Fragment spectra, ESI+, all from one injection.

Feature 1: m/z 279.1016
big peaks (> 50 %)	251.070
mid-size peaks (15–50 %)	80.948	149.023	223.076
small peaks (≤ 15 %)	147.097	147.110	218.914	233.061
Best ion formula, uncertain: C18H15O3+. Confidence 0.67. Retention 887 s.
Peak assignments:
- 251.070 C16H11O3+ (C2H4 lost)
- 223.076 C15H11O2+ (C3H4O lost)
- 149.023 C8H5O3+

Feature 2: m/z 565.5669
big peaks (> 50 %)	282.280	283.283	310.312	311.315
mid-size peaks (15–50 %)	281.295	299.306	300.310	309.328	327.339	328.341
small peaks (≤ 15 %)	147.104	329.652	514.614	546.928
Composition C36H73N2O2+; not identified further. Retention 886 s.

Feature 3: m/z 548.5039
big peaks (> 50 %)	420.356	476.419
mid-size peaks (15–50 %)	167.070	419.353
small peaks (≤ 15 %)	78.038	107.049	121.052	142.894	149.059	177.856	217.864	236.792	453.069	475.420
Composition C35H66NO3+; not identified further. A better scan would help confirm this. Retention 887 s.

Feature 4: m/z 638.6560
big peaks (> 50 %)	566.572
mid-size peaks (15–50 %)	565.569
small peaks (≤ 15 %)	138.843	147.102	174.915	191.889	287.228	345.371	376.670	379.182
Likely inorganic or metal-containing ion. Confidence 0.80. Retention 886 s.

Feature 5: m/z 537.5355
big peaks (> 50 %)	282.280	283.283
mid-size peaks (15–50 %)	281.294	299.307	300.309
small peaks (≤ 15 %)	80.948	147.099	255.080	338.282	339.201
Composition C34H69N2O2+; not identified further. A better scan would help confirm this. Some main peaks are unassigned, so the spectrum may be mixed. Retention 887 s.

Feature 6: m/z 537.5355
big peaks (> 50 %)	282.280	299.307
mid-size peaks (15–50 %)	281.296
Composition C34H69N2O2+; not identified further. A better scan would help confirm this. Retention 886 s.

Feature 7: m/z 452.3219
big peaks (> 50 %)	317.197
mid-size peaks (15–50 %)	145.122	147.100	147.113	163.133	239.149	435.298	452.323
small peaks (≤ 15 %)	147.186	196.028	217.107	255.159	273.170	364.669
Best ion formula, uncertain: C22H46NO8+. Some main peaks are unassigned, so the spectrum may be mixed. Retention 886 s.

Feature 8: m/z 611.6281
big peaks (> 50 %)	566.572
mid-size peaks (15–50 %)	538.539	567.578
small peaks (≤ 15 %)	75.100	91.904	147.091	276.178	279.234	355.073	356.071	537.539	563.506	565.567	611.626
Likely inorganic or metal-containing ion. Confidence 0.80. Retention 887 s.

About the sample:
MS platform: Orbitrap ID-X
Study design: Lipidomics of the yeast Komagataella phaffii by reverse-phase LC-MS/MS and MSn on an Orbitrap ID-X. The data set serves lipid annotation using MS3 fragmentation; no experimental groups are compared.
Run type: pooled QC
Method: reverse phase, positive mode, MS/MS without DDA, Orbitrap ID-X
Dataset: Komagataella phaffii lipids RP IDX
